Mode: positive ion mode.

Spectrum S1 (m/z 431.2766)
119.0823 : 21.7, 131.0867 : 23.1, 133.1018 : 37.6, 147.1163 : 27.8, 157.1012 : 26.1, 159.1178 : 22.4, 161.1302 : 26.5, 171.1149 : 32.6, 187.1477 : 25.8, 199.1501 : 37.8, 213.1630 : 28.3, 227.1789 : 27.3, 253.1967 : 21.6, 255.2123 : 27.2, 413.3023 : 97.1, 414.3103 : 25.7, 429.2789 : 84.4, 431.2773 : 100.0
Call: Best ion formula, uncertain: C24H40NaO5+. Retention time: 4.8 min.

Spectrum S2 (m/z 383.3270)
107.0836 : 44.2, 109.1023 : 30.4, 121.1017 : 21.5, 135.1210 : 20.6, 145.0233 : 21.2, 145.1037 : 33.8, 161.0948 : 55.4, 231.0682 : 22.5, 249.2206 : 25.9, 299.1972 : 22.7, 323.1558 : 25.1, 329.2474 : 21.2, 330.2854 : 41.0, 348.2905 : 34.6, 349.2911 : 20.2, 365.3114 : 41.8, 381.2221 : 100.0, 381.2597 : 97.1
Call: Best ion formula, uncertain: C22H43N2O3+. This scan alone may not settle the call. Retention time: 4.8 min.

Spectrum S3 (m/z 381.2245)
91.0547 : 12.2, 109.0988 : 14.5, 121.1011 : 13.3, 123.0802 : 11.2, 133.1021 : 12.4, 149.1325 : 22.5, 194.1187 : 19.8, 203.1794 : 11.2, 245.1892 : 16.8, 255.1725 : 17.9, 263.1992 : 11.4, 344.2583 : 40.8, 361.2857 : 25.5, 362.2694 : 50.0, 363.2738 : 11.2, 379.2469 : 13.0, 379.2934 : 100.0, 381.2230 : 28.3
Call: Fragments with one fitting formula: 149.1325 C11H17+, 121.1011 C9H13+, 91.0547 C7H7+. Retention time: 4.8 min.

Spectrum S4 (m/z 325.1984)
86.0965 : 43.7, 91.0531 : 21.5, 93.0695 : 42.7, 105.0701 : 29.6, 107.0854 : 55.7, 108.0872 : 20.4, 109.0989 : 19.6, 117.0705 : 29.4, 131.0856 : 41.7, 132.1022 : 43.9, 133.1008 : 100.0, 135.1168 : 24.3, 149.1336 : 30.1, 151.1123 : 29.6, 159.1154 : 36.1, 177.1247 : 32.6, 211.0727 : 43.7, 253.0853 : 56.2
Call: Fragments with one fitting formula: 135.1168 C10H15+, 133.1008 C10H13+, 132.1022 C6H14NO2+, 131.0856 C10H11+, 117.0705 C9H9+, 107.0854 C8H11+, 105.0701 C8H9+, 93.0695 C7H9+, 86.0965 C5H12N+. Commonly read as 86.0965 (leucine or isoleucine immonium), though other structures fit. Retention time: 4.8 min.

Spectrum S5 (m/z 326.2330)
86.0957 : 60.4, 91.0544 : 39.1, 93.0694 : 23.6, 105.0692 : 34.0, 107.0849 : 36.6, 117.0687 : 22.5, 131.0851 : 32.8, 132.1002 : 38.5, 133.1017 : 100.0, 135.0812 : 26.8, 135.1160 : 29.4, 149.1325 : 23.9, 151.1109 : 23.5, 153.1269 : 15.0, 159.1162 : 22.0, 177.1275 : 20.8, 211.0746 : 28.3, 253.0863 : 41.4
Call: Best ion formula, uncertain: C18H32NO4+. Retention time: 4.8 min.
Assigned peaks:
- 177.1275: C12H17O+
- 159.1162: C12H15+
- 153.1269: C10H17O+
- 151.1109: C10H15O+
- 149.1325: C11H17+
- 135.1160: C10H15+
- 135.0812: C9H11O+
- 133.1017: C10H13+
- 131.0851: C10H11+
- 117.0687: C9H9+
- 107.0849: C8H11+
- 105.0692: C8H9+
- 93.0694: C7H9+
- 91.0544: C7H7+
- 86.0957: C5H12N+

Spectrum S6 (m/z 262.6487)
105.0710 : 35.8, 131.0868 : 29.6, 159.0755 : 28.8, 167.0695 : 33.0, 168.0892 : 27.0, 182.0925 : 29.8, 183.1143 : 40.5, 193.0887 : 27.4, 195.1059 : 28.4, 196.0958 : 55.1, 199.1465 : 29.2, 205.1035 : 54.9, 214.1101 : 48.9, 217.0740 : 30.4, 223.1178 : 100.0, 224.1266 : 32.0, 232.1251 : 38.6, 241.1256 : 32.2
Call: Unassigned. Retention time: 4.9 min.

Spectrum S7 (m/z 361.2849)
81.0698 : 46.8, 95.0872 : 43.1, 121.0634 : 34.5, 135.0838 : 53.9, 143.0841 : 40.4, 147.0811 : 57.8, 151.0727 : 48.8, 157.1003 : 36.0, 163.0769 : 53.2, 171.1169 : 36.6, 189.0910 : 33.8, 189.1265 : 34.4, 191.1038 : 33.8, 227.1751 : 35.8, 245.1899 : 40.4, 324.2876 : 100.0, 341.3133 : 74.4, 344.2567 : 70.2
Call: Composition C22H37N2O2+; not identified further. This scan alone may not settle the call. Retention time: 5.0 min.

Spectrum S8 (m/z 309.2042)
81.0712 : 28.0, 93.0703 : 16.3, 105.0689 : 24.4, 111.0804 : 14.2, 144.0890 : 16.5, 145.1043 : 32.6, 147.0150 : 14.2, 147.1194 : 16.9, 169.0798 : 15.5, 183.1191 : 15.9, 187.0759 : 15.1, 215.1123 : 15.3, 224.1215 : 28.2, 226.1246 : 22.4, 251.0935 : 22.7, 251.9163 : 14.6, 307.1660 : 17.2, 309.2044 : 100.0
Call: Best ion formula, uncertain: C18H29O4+. This spectrum alone may not be enough to confirm it. Much of the strong signal is not assigned to this ion. Retention time: 5.0 min.

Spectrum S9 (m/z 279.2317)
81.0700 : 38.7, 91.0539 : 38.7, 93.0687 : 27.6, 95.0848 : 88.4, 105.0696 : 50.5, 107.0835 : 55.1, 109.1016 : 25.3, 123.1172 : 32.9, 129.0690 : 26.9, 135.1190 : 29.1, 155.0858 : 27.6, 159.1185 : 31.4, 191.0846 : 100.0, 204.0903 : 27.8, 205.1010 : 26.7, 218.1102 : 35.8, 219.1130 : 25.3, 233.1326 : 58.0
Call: Best ion formula, uncertain: C18H31O2+. Much of the strong signal is not assigned to this ion. Retention time: 5.1 min.

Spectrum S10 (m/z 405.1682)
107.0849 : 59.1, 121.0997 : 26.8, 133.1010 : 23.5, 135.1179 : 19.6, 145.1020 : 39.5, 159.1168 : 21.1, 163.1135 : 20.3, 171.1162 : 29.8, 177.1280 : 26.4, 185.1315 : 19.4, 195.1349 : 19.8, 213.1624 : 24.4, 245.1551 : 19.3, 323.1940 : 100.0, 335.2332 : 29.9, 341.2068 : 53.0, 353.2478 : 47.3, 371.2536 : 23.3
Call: Fragments with one fitting formula: 171.1162 C13H15+, 159.1168 C12H15+, 133.1010 C10H13+, 107.0849 C8H11+. Retention time: 5.1 min.

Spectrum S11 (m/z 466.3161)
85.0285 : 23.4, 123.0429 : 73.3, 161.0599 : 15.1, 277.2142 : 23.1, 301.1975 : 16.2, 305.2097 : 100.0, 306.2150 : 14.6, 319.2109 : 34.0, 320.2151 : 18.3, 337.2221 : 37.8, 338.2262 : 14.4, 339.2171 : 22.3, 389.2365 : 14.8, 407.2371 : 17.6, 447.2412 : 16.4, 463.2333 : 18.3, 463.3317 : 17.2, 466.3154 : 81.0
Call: Best ion formula, uncertain: C26H44NO6+. Retention time: 5.2 min.
Assigned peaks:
- 466.3154: C26H44NO6+ precursor
- 339.2171: C19H31O5+
- 319.2109: C16H31O6+
- 305.2097: C19H29O3+
- 277.2142: C18H29O2+
- 161.0599: C10H9O2+
- 123.0429: C7H7O2+
- 85.0285: C4H5O2+

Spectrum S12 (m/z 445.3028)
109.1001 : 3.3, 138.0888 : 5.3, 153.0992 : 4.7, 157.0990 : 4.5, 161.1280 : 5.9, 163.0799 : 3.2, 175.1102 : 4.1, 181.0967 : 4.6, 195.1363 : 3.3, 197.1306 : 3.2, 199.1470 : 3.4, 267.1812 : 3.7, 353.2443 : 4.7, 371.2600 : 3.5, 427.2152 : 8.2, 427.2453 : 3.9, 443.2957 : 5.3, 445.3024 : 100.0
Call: C24H42N2NaO4+; most likely C24H42N2O4 as [M+Na]+. No structure assigned. This ion alone may not settle the call. Retention time: 5.2 min.
Assigned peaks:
- 267.1812: C16H24N2Na+
- 199.1470: C15H19+
- 195.1363: C10H20NaO2+
- 181.0967: C9H13N2O2+
- 161.1280: C7H17N2O2+
- 153.0992: C6H14N2NaO+
- 138.0888: C6H13NNaO+
- 109.1001: C8H13+

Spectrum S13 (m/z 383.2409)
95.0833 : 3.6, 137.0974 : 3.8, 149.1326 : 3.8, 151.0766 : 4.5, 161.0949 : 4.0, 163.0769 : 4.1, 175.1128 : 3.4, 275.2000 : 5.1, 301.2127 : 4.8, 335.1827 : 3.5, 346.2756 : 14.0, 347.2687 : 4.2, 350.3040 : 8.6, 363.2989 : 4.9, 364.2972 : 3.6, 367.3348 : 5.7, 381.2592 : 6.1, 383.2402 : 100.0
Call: Fragments with one fitting formula: 149.1326 C11H17+. Retention time: 5.3 min.

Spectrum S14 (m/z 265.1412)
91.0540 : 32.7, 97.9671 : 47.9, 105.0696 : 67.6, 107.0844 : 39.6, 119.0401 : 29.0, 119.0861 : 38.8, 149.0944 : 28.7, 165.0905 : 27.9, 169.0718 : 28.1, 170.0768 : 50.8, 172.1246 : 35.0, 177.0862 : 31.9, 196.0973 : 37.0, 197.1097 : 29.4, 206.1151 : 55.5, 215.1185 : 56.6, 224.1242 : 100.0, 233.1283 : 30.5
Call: Fragments with one fitting formula: 107.0844 C8H11+, 105.0696 C8H9+, 91.0540 C7H7+. Commonly read as 91.0540 (benzyl or tropylium), though other structures fit. Retention time: 5.3 min.

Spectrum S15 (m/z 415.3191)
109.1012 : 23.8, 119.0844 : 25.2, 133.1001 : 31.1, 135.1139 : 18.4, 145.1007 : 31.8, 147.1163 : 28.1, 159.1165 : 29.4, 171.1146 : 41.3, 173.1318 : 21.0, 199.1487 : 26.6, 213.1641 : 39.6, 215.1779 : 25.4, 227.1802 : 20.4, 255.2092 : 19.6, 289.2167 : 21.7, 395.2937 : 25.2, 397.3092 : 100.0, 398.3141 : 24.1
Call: [M+H-2H2O]+ of C27H46O5; probably trihydroxycholestanoic acid, CC(CCCC(C)C1CCC2C3C(O)CC4CC(O)CCC4(C)C3CC(O)C12C)C(=O)O or a near isomer. Likely class: Steroids and steroid derivatives. Retention time: 5.3 min.
Assigned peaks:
- 397.3092: C27H41O2+ loss of H2O
- 289.2167: C19H29O2+
- 255.2092: C19H27+
- 227.1802: C17H23+
- 215.1779: C16H23+
- 213.1641: C16H21+
- 199.1487: C15H19+
- 173.1318: C13H17+
- 159.1165: C12H15+
- 147.1163: C11H15+
- 145.1007: C11H13+
- 133.1001: C10H13+
- 119.0844: C9H11+
- 109.1012: C8H13+
Ranked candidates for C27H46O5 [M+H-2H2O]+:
- 0.21 trihydroxycholestanoic acid, CC(CCCC(C)C1CCC2C3C(O)CC4CC(O)CCC4(C)C3CC(O)C12C)C(=O)O
- 0.06 CC(CCCC(C)C1CC(O)C2C3C(O)CC4CC(O)CCC4(C)C3CCC12C)C(=O)O
- 0.04 CCC1C(O)C2C(CC(O)C3(C)C(C(C)CC(C)C(=O)O)CCC23)C2(C)CCC(O)CC12
- 0.69 not listed

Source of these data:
Species: Mus musculus
Acquired on: maXis
Time: day after treatment: d16
Material: feces
Treatment: 6SL in drinking water
Method: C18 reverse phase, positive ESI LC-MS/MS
Treatment stage: Post-treatment
Keywords: Metabolomics
